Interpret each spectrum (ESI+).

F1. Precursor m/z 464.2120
52.922 | 35
70.066 | 999 (C4H8N+)
72.081 | 48 (C4H10N+)
77.937 | 46
86.097 | 86 (C5H12N+)
120.081 | 158 (C8H10N+)
129.103 | 57 (C6H13N2O+)
133.061 | 70 (C4H9N2O3+)
136.062 | 274 (C5H6N5+)
175.119 | 62 (C6H15N4O2+)
217.134 | 468 (C13H17N2O+)
220.093 | 86 (C7H14N3O5+)
230.980 | 59
245.129 | 56 (C14H17N2O2+)
410.371 | 44
464.213 | 242 (C19H31N5NaO7+ precursor)
C19H31N5NaO7+; most likely C19H31N5O7 as [M+Na]+. No structure assigned. This scan alone may not settle the call. RT 0.5 min.

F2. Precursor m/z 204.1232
60.081 | 165 (C3H10N+)
70.065 | 21
84.081 | 38
85.029 | 999 (C4H5O2+)
86.097 | 58 (C5H12N+)
102.037 | 259
102.055 | 138 (C4H8NO2+)
112.112 | 184 (C7H14N+ (loss of C2H4O4))
113.116 | 22
116.017 | 32
129.139 | 193
130.142 | 25
144.102 | 37
145.050 | 144 (C6H9O4+ (loss of C3H9N))
188.038 | 29
204.123 | 324 (C9H18NO4+ precursor)
Tentatively Acetylcarnitine, CC(=O)OC(CC(=O)O)C[N+](C)(C)C or a related isomer (C9H18NO4, [M]+). RT 0.4 min.
Candidates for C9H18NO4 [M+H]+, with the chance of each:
- Acetylcarnitine, CC(=O)OC(CC(=O)O)C[N+](C)(C)C (30%)
- other (70%)

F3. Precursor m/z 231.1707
60.081 | 42 (C3H10N+)
70.066 | 80 (C4H8N+)
72.081 | 442 (C4H10N+)
85.029 | 577 (C4H5O2+)
86.097 | 999 (C5H12N+)
132.102 | 46 (C6H14NO2+ (loss of C5H9NO))
173.081 | 79
185.165 | 39
231.171 | 51 (C11H23N2O3+ precursor)
Tentatively ValylIsoleucine, CCC(C)C(NC(=O)C(N)C(C)C)C(=O)O or a related isomer (C11H22N2O3, [M+H]+). Likely class: Carboxylic acids and derivatives. RT 0.7 min.

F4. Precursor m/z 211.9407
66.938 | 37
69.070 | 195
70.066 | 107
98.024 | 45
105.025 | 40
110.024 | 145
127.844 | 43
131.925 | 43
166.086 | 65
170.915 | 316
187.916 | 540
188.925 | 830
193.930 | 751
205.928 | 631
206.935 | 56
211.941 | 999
Reads as inorganic or metal-containing ion. RT 0.6 min.

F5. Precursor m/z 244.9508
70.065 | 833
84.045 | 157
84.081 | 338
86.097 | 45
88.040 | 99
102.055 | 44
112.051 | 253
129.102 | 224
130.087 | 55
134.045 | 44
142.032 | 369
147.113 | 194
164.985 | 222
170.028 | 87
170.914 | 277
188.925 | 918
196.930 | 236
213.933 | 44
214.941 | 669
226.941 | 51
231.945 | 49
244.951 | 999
Reads as inorganic or metal-containing ion. This scan alone may not settle the call. RT 0.4 min.

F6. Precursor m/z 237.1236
71.077 | 41
111.844 | 56
120.081 | 737 (C8H10N+)
166.087 | 999 (C9H12NO2+ (loss of C3H5NO))
213.923 | 217
Tentatively Ala-phe, CC(N)C(=O)NC(Cc1ccccc1)C(=O)O or a related isomer (C12H16N2O3, [M+H]+). Likely class: Carboxylic acids and derivatives. RT 0.7 min.
Candidates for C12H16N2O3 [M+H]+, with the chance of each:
- Ala-phe, CC(N)C(=O)NC(Cc1ccccc1)C(=O)O (65%)
- beta-Ala-Phe, NCCC(=O)NC(Cc1ccccc1)C(=O)O (5%)
- other (30%)

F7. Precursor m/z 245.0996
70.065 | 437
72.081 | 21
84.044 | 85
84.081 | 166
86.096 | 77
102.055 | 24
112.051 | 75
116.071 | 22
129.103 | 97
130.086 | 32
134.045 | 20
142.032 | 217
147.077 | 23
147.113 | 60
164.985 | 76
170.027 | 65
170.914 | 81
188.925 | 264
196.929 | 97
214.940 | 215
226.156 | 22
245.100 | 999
Low-mass fragments fit 129.103 C6H13N2O+, 116.071 C5H10NO2+, 112.051 C4H6N3O+, 102.055 C4H8NO2+, 86.096 C5H12N+, 84.081 C5H10N+, 84.044 C4H6NO+, 70.065 C4H8N+. Possible markers: 86.096 (leucine or isoleucine immonium), 84.081 (lysine or pipecolate immonium), 84.044 (glutamate or glutamine fragment). RT 0.4 min.

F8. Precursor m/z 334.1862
60.081 | 200 (C3H10N+)
70.066 | 239 (C4H8N+)
72.081 | 141 (C4H10N+)
84.045 | 43 (C4H6NO+)
84.081 | 131 (C5H10N+)
85.029 | 706 (C4H5O2+)
86.097 | 181 (C5H12N+)
109.065 | 118 (C7H9O+)
110.072 | 127
127.076 | 57 (C7H11O2+)
129.102 | 132
136.062 | 40
137.060 | 584 (C8H9O2+)
144.102 | 51 (C7H14NO2+)
155.071 | 119 (C8H11O3+)
173.081 | 167 (C8H13O4+)
173.129 | 40
187.145 | 38
211.097 | 170
215.092 | 55 (C10H15O5+)
257.102 | 129 (C12H17O6+ (loss of C3H11NO))
334.186 | 999 (C15H28NO7+ precursor)
Probably CAR 8:1;O3, C15H27NO7, as [M+H]+. RT 0.4 min.

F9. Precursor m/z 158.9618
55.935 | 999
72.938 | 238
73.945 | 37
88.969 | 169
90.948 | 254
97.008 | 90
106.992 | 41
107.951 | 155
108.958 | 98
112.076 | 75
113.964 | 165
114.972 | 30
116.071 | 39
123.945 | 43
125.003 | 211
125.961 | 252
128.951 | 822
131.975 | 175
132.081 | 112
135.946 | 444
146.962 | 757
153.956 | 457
Reads as inorganic or metal-containing ion. RT 1.1 min.

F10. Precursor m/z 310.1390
70.066 | 959 (C4H8N+)
72.081 | 77 (C4H10N+)
83.061 | 431 (C4H7N2+)
84.045 | 477 (C4H6NO+)
84.081 | 472 (C5H10N+)
98.060 | 203 (C5H8NO+)
116.071 | 222 (C5H10NO2+)
126.055 | 176 (C6H8NO2+)
129.102 | 89 (C6H13N2O+)
136.063 | 192 (C7H8N2O+•)
136.076 | 999 (C8H10NO+)
165.055 | 227 (C9H9O3+)
182.081 | 547 (C9H12NO3+)
188.002 | 185
190.017 | 180
199.990 | 79
213.002 | 145
213.124 | 979 (C10H17N2O3+ (loss of C4H3NO2))
247.108 | 394 (C13H15N2O3+ (loss of CH5NO2))
292.049 | 169
292.129 | 647 (C14H18N3O4+ (loss of H2O))
293.113 | 302 (C14H17N2O5+ (loss of NH3))
Tentatively Gln-Tyr, NC(=O)CCC(N)C(=O)NC(Cc1ccc(O)cc1)C(=O)O or a related isomer (C14H19N3O5, [M+H]+). Likely class: Carboxylic acids and derivatives. RT 0.4 min.
Candidates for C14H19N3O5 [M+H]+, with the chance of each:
- Gln-Tyr, NC(=O)CCC(N)C(=O)NC(Cc1ccc(O)cc1)C(=O)O (51%)
- other (49%)

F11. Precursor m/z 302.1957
56.929 | 21
60.045 | 20
62.060 | 78 (C2H8NO+)
70.066 | 191 (C4H8N+)
72.081 | 95 (C4H10N+)
81.070 | 32
84.045 | 28
84.081 | 123 (C5H10N+)
86.097 | 43 (C5H12N+)
102.091 | 999 (C5H12NO+)
103.095 | 20
123.117 | 321 (C9H15+)
128.107 | 31
129.102 | 39
157.098 | 24
172.952 | 22
201.124 | 31
202.107 | 76 (C9H16NO4+)
302.196 | 604 (C15H28NO5+ precursor)
Tentatively CC1(C)CC(OC(=O)CCC(=O)O)CC(C)(C)N1CCO (C15H27NO5, [M+H]+). RT 0.5 min.
Candidates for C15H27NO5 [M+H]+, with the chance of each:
- CC1(C)CC(OC(=O)CCC(=O)O)CC(C)(C)N1CCO (62%)
- CC1(C)CC(O)CC(C)(C)N1CCOC(=O)CCC(=O)O (5%)
- CCON1C(C)(C)CC(OC(=O)CCC(=O)O)CC1(C)C (4%)
- CC(O)N1C(C)(C)CC(OC(=O)CCC(=O)O)CC1(C)C (3%)
- other (26%)

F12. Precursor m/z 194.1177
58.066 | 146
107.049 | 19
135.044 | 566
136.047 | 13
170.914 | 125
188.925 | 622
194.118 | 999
Composition C11H16NO2+; not identified further. RT 0.8 min.

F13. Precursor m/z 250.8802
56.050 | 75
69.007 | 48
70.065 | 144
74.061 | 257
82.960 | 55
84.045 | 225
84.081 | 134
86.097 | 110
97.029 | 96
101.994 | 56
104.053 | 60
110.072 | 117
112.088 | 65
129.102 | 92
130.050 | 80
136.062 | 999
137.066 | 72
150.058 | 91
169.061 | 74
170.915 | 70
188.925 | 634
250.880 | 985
Unknown. RT 0.4 min.

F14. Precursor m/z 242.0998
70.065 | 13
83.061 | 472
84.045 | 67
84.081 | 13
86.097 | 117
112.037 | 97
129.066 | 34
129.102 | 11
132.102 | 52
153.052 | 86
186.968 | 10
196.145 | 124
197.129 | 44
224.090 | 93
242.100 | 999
Composition C9H17NNaO5+; not identified further. RT 0.5 min.

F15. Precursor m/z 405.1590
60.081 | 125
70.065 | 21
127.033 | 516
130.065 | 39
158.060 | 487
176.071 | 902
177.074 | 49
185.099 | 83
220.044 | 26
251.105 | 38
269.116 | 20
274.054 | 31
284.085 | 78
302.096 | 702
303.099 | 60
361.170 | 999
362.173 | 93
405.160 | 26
Mass differences fit CO2 to 361.170. Tentative formulas, best first: C19H25N4O4S+ (score 0.61, explains 92%). The first would be C19H24N4O4S as [M+H]+. Assuming C19H25N4O4S+: fragment formulas: 361.170 C18H25N4O2S+, 302.096 C15H16N3O2S+, 284.085 C15H14N3OS+, 176.071 C10H10NO2+, 158.060 C10H8NO+, 127.033 C5H7N2S+, 60.081 C3H10N+. RT 0.5 min.

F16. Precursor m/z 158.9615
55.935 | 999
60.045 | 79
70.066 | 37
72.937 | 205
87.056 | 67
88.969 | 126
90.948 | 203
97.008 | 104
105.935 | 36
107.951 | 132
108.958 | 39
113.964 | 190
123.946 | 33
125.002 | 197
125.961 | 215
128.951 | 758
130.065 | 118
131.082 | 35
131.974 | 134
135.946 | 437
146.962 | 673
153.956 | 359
Reads as inorganic or metal-containing ion. RT 0.5 min.

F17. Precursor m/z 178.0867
56.965 | 60
58.066 | 43 (C3H8N+)
119.050 | 97 (C8H7O+ (loss of C2H5NO))
132.081 | 40
146.061 | 74 (C9H8NO+ (loss of CH4O))
149.012 | 111
160.076 | 999 (C10H10NO+ (loss of H2O))
161.079 | 41
172.953 | 183
178.087 | 316 (C10H12NO2+ precursor)
Likely 5-Hydroxytryptophol, OCCc1c[nH]c2ccc(O)cc12 (C10H11NO2, [M+H]+). RT 1.0 min.
Candidates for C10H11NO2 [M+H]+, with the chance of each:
- 5-Hydroxytryptophol, OCCc1c[nH]c2ccc(O)cc12 (73%)
- other (27%)

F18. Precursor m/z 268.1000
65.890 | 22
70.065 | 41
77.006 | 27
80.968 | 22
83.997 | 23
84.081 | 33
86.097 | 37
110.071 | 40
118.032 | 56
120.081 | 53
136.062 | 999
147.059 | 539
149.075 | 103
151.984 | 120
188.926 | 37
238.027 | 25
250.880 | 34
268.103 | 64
Low-mass fragments fit 120.081 C8H10N+. RT 0.6 min.

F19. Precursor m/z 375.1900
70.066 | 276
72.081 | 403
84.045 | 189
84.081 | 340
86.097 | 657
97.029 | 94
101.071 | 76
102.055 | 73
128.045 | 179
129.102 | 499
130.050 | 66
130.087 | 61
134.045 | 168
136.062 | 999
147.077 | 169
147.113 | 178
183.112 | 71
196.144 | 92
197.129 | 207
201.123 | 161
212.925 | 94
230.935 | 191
Low-mass fragments fit 147.113 C6H15N2O2+, 147.077 C5H11N2O3+, 136.062 C5H6N5+, 130.087 C6H12NO2+, 130.050 C5H8NO3+, 129.102 C6H13N2O+, 102.055 C4H8NO2+, 101.071 C4H9N2O+, 97.029 C5H5O2+, 86.097 C5H12N+, 84.081 C5H10N+, 84.045 C4H6NO+, 72.081 C4H10N+, 70.066 C4H8N+. Possible markers: 136.062 (protonated adenine), 86.097 (leucine or isoleucine immonium), 84.081 (lysine or pipecolate immonium). RT 0.4 min.

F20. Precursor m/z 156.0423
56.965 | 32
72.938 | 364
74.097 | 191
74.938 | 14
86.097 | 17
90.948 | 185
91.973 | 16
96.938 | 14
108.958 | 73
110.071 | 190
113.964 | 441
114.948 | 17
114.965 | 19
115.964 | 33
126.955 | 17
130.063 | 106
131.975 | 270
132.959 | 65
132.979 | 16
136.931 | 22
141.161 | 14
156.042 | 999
Reads as inorganic or metal-containing ion. This scan alone may not settle the call. RT 0.6 min.

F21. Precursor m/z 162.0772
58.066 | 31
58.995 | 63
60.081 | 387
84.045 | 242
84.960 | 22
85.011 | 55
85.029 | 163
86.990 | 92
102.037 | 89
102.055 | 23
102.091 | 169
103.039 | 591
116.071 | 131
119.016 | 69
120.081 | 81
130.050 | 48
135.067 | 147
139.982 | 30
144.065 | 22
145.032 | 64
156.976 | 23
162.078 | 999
Mass differences fit HCN to 135.067, CH2O2 to 116.071. Low-mass fragments fit 135.067 C6H7N4+, 130.050 C5H8NO3+, 120.081 C8H10N+, 116.071 C5H10NO2+, 103.039 C4H7O3+, 102.091 C5H12NO+, 85.029 C4H5O2+, 84.045 C4H6NO+, 60.081 C3H10N+, 58.066 C3H8N+. Possible markers: 85.029 (the acylcarnitine marker), 84.045 (glutamate or glutamine fragment). RT 0.5 min.

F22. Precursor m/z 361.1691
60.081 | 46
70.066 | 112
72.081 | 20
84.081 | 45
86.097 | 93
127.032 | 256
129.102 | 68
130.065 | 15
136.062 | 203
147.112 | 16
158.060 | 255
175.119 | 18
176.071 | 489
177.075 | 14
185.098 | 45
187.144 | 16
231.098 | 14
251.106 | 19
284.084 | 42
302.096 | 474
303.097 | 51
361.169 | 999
Mass differences fit C3H9N to 302.096. Low-mass fragments fit 136.062 C5H6N5+, 129.102 C6H13N2O+, 86.097 C5H12N+, 84.081 C5H10N+, 70.066 C4H8N+, 60.081 C3H10N+. Possible markers: 136.062 (protonated adenine), 86.097 (leucine or isoleucine immonium), 70.066 (proline immonium). Tentative formulas, best first: C18H25N4O2S+ (score 0.24, explains 79%). RT 0.5 min.

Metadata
Sample origin: Mus musculus
Mass spectrometer: Q Exactive
Extract: methanol-water (1:1)
Method: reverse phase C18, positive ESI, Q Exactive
Study: ABX 3D Mouse Plates 1-16
Repository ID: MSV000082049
